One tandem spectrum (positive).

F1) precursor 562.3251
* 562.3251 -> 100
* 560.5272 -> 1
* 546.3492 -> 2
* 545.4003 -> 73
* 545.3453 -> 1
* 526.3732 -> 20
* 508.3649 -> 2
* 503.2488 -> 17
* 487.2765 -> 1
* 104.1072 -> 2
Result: Ion formula C26H54KNO7P+; adduct and structure open. This ion alone may not settle the call. tR 2.5 min.

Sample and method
Run details: run type: pooled QC
Dataset: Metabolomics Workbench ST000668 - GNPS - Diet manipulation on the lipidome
